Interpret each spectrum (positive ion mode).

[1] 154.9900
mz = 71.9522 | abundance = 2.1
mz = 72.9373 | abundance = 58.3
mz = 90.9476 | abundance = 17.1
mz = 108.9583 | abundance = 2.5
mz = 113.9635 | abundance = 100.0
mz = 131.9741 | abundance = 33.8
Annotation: Reads as inorganic or metal-containing ion. Observed at 100 s.

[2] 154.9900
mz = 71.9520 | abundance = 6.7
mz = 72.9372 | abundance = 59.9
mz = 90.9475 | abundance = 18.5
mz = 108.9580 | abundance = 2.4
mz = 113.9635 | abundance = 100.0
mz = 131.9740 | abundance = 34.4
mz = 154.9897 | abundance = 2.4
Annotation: Reads as inorganic or metal-containing ion. Observed at 180 s.

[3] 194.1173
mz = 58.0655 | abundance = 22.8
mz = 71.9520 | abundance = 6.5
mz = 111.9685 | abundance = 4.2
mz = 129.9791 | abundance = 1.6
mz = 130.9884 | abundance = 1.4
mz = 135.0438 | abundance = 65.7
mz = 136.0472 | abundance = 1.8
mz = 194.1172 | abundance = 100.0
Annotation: Tentatively (4-carboxyphenyl)methyl-trimethylazanium, C[N+](C)(C)Cc1ccc(C(=O)O)cc1 (C11H16NO2, [M]+). Observed at 120 s.
Chance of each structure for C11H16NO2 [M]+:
58% (4-carboxyphenyl)methyl-trimethylazanium, C[N+](C)(C)Cc1ccc(C(=O)O)cc1
6% (3-carboxyphenyl)methyl-trimethylazanium, C[N+](C)(C)Cc1cccc(C(=O)O)c1
36% something else
Assigned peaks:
58.0655 = C3H8N+ (C8H8O2 lost)
135.0438 = C8H7O2+ (C3H9N lost)
194.1172 = precursor

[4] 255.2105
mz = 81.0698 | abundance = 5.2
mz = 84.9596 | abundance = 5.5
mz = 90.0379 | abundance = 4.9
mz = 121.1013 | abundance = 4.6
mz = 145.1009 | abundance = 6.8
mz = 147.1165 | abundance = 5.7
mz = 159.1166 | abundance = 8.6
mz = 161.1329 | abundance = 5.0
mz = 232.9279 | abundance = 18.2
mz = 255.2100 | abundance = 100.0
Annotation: Tentative composition C19H27+. Observed at 223 s.
Assigned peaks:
81.0698 = C6H9+ (C13H18 lost)
121.1013 = C9H13+ (C10H14 lost)
145.1009 = C11H13+ (C8H14 lost)
147.1165 = C11H15+ (C8H12 lost)
159.1166 = C12H15+ (C7H12 lost)
161.1329 = C12H17+ (C7H10 lost)
255.2100 = precursor

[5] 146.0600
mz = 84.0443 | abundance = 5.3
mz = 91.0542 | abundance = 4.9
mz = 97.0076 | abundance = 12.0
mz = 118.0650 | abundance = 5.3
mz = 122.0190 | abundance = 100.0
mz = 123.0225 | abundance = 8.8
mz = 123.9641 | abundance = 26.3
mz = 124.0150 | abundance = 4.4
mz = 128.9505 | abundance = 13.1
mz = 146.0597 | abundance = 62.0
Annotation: The ion is C9H8NO+. A better scan would help confirm this. Much of the strong signal is not assigned to this ion. Observed at 154 s.

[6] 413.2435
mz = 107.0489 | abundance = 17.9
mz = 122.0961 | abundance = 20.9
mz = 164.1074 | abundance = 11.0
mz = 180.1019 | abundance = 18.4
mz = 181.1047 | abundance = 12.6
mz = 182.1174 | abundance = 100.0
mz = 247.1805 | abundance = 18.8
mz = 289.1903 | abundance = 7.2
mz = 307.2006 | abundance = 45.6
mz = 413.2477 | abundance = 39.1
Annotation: Tentative composition C24H33N2O4+. Observed at 191 s.
Assigned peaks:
107.0489 = C7H7O+
122.0961 = C8H12N+
164.1074 = C10H14NO+
180.1019 = C10H14NO2+
182.1174 = C10H16NO2+
247.1805 = C15H23N2O+ (C9H10O3 lost)
289.1903 = C17H25N2O2+ (C7H8O2 lost)
307.2006 = C17H27N2O3+ (C7H6O lost)
413.2477 = precursor

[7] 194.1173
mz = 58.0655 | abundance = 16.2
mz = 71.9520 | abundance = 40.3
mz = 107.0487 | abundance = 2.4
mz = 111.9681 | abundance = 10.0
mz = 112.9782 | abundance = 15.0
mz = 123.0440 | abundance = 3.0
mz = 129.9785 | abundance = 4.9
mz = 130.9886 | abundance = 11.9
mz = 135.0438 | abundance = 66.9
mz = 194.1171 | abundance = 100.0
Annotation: Likely formula C11H16NO2 ([M]+, ion C11H16NO2+). Observed at 222 s.
Chance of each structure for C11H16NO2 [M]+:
48% (4-carboxyphenyl)methyl-trimethylazanium, C[N+](C)(C)Cc1ccc(C(=O)O)cc1
3% (3-carboxyphenyl)methyl-trimethylazanium, C[N+](C)(C)Cc1cccc(C(=O)O)c1
49% something else
Assigned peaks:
58.0655 = C3H8N+ (C8H8O2 lost)
123.0440 = C7H7O2+ (C4H9N lost)
135.0438 = C8H7O2+ (C3H9N lost)
194.1171 = precursor

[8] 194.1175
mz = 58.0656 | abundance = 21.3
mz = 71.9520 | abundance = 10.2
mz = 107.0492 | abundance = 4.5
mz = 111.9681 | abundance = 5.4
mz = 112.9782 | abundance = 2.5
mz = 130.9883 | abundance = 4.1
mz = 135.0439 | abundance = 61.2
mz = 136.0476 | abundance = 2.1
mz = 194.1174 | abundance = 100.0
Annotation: Likely formula C11H16NO2 ([M]+, ion C11H16NO2+). Observed at 130 s.
Chance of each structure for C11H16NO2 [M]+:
48% (4-carboxyphenyl)methyl-trimethylazanium, C[N+](C)(C)Cc1ccc(C(=O)O)cc1
3% (3-carboxyphenyl)methyl-trimethylazanium, C[N+](C)(C)Cc1cccc(C(=O)O)c1
49% something else
Assigned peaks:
58.0656 = C3H8N+ (C8H8O2 lost)
107.0492 = C7H7O+ (C4H9NO lost)
135.0439 = C8H7O2+ (C3H9N lost)
194.1174 = precursor

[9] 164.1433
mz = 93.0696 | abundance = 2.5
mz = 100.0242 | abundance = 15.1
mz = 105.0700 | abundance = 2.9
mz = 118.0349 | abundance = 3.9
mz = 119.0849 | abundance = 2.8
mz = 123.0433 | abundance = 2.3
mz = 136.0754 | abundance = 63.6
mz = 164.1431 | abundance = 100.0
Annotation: The ion is C11H18N+. Observed at 185 s.

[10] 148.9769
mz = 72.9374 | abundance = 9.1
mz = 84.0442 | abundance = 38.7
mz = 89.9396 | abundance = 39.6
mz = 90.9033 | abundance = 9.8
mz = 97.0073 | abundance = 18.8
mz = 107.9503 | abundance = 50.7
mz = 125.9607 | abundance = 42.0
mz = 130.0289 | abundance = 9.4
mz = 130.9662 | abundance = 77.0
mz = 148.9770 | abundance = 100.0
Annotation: Reads as inorganic or metal-containing ion. Observed at 111 s.

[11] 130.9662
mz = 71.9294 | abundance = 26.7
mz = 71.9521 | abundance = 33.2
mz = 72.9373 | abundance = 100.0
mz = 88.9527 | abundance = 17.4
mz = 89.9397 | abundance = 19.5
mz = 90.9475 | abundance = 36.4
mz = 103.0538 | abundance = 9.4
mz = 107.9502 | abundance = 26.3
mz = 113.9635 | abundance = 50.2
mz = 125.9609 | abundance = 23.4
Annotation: Reads as inorganic or metal-containing ion. Observed at 183 s.

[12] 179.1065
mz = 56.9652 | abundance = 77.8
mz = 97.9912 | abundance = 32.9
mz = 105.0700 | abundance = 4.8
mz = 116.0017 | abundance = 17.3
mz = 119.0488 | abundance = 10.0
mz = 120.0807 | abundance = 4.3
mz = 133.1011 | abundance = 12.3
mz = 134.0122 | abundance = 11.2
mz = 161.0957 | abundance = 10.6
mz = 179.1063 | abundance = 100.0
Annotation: The ion is C11H15O2+. A better scan would help confirm this. Observed at 176 s.

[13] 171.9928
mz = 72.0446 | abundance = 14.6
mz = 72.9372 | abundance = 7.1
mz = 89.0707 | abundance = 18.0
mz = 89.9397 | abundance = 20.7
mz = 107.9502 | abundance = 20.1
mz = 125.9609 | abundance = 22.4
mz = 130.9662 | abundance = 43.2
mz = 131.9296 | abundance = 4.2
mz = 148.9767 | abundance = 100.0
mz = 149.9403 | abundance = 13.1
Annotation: Reads as inorganic or metal-containing ion. Observed at 124 s.

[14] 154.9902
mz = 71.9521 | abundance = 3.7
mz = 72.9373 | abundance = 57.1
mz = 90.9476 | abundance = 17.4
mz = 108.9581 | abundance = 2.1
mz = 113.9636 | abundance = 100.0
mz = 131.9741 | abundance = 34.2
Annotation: Reads as inorganic or metal-containing ion. Observed at 131 s.

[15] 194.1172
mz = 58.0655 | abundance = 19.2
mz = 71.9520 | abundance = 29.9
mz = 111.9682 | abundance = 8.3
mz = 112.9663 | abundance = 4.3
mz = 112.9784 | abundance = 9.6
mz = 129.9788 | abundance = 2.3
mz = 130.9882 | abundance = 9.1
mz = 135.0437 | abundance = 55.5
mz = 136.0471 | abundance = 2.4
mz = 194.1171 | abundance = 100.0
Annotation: Likely formula C11H16NO2 ([M]+, ion C11H16NO2+). Observed at 199 s.
Chance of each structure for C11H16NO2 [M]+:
48% (4-carboxyphenyl)methyl-trimethylazanium, C[N+](C)(C)Cc1ccc(C(=O)O)cc1
3% (3-carboxyphenyl)methyl-trimethylazanium, C[N+](C)(C)Cc1cccc(C(=O)O)c1
49% something else
Assigned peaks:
58.0655 = C3H8N+ (C8H8O2 lost)
135.0437 = C8H7O2+ (C3H9N lost)
194.1171 = precursor

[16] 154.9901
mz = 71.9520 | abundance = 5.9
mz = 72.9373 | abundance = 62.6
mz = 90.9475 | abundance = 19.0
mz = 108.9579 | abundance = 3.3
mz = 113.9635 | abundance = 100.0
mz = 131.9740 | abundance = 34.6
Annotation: Reads as inorganic or metal-containing ion. Observed at 156 s.

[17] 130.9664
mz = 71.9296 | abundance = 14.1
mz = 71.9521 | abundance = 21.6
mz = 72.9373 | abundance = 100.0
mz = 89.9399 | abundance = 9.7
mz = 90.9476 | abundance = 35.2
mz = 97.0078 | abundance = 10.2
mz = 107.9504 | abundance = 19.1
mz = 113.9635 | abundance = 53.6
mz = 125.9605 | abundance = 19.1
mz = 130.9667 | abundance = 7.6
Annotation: Reads as inorganic or metal-containing ion. Observed at 153 s.

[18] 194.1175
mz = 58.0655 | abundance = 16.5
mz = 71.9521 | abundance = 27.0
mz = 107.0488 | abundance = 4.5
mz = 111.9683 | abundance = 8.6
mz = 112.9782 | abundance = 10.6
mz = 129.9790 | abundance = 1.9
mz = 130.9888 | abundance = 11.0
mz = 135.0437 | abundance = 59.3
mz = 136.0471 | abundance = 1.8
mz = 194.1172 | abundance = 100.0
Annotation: Likely formula C11H16NO2 ([M]+, ion C11H16NO2+). Observed at 189 s.
Chance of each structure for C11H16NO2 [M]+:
48% (4-carboxyphenyl)methyl-trimethylazanium, C[N+](C)(C)Cc1ccc(C(=O)O)cc1
3% (3-carboxyphenyl)methyl-trimethylazanium, C[N+](C)(C)Cc1cccc(C(=O)O)c1
49% something else
Assigned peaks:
58.0655 = C3H8N+ (C8H8O2 lost)
107.0488 = C7H7O+ (C4H9NO lost)
135.0437 = C8H7O2+ (C3H9N lost)
194.1172 = precursor

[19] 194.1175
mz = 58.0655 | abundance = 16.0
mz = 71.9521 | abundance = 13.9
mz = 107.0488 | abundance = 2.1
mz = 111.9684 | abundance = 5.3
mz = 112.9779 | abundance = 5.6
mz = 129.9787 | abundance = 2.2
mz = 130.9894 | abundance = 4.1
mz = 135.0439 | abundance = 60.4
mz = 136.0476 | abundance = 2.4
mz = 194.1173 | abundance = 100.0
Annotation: Likely formula C11H16NO2 ([M]+, ion C11H16NO2+). Observed at 142 s.
Chance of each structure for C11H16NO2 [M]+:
48% (4-carboxyphenyl)methyl-trimethylazanium, C[N+](C)(C)Cc1ccc(C(=O)O)cc1
3% (3-carboxyphenyl)methyl-trimethylazanium, C[N+](C)(C)Cc1cccc(C(=O)O)c1
49% something else
Assigned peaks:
58.0655 = C3H8N+ (C8H8O2 lost)
135.0439 = C8H7O2+ (C3H9N lost)
194.1173 = precursor

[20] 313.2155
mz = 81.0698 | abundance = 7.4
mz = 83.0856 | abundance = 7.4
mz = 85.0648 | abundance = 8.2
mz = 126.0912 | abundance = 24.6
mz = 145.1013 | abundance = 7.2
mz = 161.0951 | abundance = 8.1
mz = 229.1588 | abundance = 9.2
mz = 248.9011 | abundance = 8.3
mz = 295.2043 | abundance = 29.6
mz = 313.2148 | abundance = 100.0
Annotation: Likely formula C21H28O2 ([M+H]+, ion C21H29O2+). Observed at 201 s.
Chance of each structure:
33% dydrogesterone, CC(=O)C1CCC2C3C=CC4=CC(=O)CCC4(C)C3CCC12C as [M+H]+
7% 6beta-hydroxyprogesterone, CC(=O)C1CCC2C3CC(O)C4=CC(=O)CCC4(C)C3CCC12C as [M+H-H2O]+
4% CC(=O)C1CCC2C3CCC4=C(C(C)=CC(=O)C4)C3CCC12C as [M+H]+
56% something else
Assigned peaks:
81.0698 = C6H9+
83.0856 = C6H11+
85.0648 = C5H9O+
145.1013 = C11H13+ (C10H16O2 lost)
161.0951 = C11H13O+ (C10H16O lost)
229.1588 = C16H21O+ (C5H8O lost)
295.2043 = C21H27O+ (H2O lost)
313.2148 = precursor

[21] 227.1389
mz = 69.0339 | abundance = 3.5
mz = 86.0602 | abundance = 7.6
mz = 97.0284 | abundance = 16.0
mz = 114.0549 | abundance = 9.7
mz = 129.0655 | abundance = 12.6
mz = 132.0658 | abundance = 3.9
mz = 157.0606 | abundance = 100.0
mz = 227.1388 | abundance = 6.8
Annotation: Tentatively pentobarbital, CCCC(C)C1(CC)C(=O)NC(=O)NC1=O (C11H18N2O3, [M+H]+). Observed at 237 s.
Chance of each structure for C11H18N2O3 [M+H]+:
56% pentobarbital, CCCC(C)C1(CC)C(=O)NC(=O)NC1=O
6% 5-ethyl-5-pentan-3-yl-1,3-diazinane-2,4,6-trione, CCC(CC)C1(CC)C(=O)NC(=O)NC1=O
6% Amobarbital, CCC1(CCC(C)C)C(=O)N=C(O)NC1=O
5% 5-ethyl-1-pentan-2-yl-1,3-diazinane-2,4,6-trione, CCCC(C)N1C(=O)NC(=O)C(CC)C1=O
27% something else
Assigned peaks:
86.0602 = C4H8NO+ (C7H11NO2 lost)
97.0284 = C5H5O2+ (C6H14N2O lost)
114.0549 = C5H8NO2+ (C6H11NO lost)
129.0655 = C5H9N2O2+ (C6H10O lost)
157.0606 = C6H9N2O3+ (C5H10 lost)
227.1388 = precursor

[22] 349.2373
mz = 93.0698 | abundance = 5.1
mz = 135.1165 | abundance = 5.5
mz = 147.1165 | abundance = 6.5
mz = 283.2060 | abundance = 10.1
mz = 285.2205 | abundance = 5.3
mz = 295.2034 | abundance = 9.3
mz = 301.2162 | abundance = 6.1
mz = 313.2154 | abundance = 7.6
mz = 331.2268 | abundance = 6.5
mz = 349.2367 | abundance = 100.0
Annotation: Tentatively Alfadolone, CC12CC(=O)C3C(CCC4CC(O)CCC43C)C1CCC2C(=O)CO or a related isomer (C21H32O4, [M+H]+). Observed at 196 s.
Chance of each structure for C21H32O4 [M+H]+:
42% Alfadolone, CC12CC(=O)C3C(CCC4CC(O)CCC43C)C1CCC2C(=O)CO
14% CC(=O)C1(O)CCC2C3CCC4CC(O)CCC4(C)C3C(=O)CC21C
9% CC12CCCCC1CCC1C2C2CC3(C(O)O2)C(C(=O)CO)CCC13
4% CC12CCC(O)CC1CCC1C2CCC2(C)C1CC1OC12C(=O)CO
4% CC12CC3OC34C(CCC3CCCCC34C)C1CCC2(O)C(=O)CO
27% something else
Assigned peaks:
93.0698 = C7H9+
135.1165 = C10H15+
147.1165 = C11H15+
283.2060 = C20H27O+ (CH6O3 lost)
285.2205 = C20H29O+ (CH2O2 + H2O lost)
301.2162 = C20H29O2+ (CH4O2 lost)
313.2154 = C21H29O2+ (2 H2O lost)
331.2268 = C21H31O3+ (H2O lost)
349.2367 = precursor

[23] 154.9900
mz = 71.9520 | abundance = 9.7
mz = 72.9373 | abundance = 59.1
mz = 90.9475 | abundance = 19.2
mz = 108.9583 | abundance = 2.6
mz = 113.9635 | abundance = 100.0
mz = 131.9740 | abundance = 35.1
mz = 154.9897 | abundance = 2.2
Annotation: Reads as inorganic or metal-containing ion. Observed at 211 s.

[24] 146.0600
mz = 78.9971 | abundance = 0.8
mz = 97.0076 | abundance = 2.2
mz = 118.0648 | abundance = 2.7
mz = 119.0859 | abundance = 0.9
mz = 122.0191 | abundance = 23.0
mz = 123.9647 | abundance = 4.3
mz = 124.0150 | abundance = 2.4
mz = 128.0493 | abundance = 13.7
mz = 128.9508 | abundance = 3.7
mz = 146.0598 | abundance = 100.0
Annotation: The ion is C9H8NO+. Observed at 138 s.

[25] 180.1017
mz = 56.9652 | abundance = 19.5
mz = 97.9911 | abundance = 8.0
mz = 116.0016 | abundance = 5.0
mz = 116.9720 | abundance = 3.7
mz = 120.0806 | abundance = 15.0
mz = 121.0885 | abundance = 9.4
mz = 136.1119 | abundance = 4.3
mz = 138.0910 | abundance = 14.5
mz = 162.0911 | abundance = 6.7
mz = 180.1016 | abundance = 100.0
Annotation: The ion is C10H14NO2+. Observed at 197 s.
Assigned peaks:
120.0806 = C8H10N+ (C2H4O2 lost)
121.0885 = C8H11N+•
136.1119 = C9H14N+ (CO2 lost)
138.0910 = C8H12NO+ (C2H2O lost)
162.0911 = C10H12NO+ (H2O lost)
180.1016 = precursor

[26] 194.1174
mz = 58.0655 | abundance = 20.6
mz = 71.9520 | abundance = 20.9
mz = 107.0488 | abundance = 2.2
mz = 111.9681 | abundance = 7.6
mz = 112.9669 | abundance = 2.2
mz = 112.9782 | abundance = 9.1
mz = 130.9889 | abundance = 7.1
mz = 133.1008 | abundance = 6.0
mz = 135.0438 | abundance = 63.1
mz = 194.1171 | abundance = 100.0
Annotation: Likely formula C11H16NO2 ([M]+, ion C11H16NO2+). Observed at 167 s.
Chance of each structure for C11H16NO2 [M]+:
48% (4-carboxyphenyl)methyl-trimethylazanium, C[N+](C)(C)Cc1ccc(C(=O)O)cc1
3% (3-carboxyphenyl)methyl-trimethylazanium, C[N+](C)(C)Cc1cccc(C(=O)O)c1
49% something else
Assigned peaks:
58.0655 = C3H8N+ (C8H8O2 lost)
133.1008 = C10H13+ (CH3NO2 lost)
135.0438 = C8H7O2+ (C3H9N lost)
194.1171 = precursor

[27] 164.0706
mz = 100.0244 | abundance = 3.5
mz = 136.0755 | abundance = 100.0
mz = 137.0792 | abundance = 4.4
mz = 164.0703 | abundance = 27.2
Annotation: The ion is C9H10NO2+. A better scan would help confirm this. Observed at 187 s.
Assigned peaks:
136.0755 = C8H10NO+ (CO lost)
164.0703 = precursor

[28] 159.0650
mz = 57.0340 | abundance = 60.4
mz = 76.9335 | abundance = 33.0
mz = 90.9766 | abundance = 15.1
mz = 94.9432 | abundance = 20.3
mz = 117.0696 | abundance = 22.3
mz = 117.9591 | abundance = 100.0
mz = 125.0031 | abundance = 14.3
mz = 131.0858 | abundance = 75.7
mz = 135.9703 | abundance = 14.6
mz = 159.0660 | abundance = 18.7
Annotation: Reads as inorganic or metal-containing ion. A better scan would help confirm this. Observed at 233 s.

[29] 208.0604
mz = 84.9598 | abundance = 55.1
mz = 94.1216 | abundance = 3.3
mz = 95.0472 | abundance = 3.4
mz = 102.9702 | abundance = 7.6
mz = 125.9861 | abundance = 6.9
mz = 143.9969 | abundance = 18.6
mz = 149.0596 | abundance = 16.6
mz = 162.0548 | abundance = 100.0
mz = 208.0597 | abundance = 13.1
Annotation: Likely calcium adduct ion: CaC4H14N3O4+. Observed at 128 s.

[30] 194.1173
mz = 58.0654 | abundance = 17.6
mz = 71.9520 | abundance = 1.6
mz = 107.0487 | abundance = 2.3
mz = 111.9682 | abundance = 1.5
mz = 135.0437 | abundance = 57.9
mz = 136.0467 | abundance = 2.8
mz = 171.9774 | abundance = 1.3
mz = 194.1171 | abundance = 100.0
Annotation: Tentatively (4-carboxyphenyl)methyl-trimethylazanium, C[N+](C)(C)Cc1ccc(C(=O)O)cc1 (C11H16NO2, [M]+). Observed at 99 s.
Chance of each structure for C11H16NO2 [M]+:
58% (4-carboxyphenyl)methyl-trimethylazanium, C[N+](C)(C)Cc1ccc(C(=O)O)cc1
6% (3-carboxyphenyl)methyl-trimethylazanium, C[N+](C)(C)Cc1cccc(C(=O)O)c1
36% something else
Assigned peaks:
58.0654 = C3H8N+ (C8H8O2 lost)
107.0487 = C7H7O+ (C4H9NO lost)
135.0437 = C8H7O2+ (C3H9N lost)
194.1171 = precursor

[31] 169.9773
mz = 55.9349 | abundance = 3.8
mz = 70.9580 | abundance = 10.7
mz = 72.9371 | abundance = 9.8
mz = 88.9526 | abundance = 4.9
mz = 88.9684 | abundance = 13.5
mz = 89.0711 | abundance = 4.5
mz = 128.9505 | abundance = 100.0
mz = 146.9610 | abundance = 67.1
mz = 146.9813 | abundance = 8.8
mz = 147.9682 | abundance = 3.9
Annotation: Reads as inorganic or metal-containing ion. Observed at 158 s.

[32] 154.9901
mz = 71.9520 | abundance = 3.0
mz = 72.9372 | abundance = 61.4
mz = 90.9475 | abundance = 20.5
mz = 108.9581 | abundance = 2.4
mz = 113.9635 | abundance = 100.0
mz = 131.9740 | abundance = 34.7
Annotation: Reads as inorganic or metal-containing ion. Observed at 121 s.

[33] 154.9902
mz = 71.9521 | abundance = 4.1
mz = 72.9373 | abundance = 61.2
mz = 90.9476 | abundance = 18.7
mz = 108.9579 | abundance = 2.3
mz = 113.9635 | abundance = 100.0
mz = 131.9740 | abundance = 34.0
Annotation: Reads as inorganic or metal-containing ion. Observed at 144 s.

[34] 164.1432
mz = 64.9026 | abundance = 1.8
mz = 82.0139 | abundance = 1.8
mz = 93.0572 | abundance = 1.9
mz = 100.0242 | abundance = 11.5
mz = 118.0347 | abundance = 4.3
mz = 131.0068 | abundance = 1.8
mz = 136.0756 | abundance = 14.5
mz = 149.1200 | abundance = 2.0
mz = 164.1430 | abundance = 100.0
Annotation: The ion is C11H18N+. A better scan would help confirm this. Observed at 209 s.

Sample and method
Sample origin: Rattus norvegicus
Acquired on: Q Exactive
This injection: material: cecum; extract: 50% MeOH; method: C18 reverse phase, positive mode, Q Exactive; setting: site NY
Dataset: CMI - SEED - Cecum Metabolomics
Keywords: rat, cecum, SEED, CMI
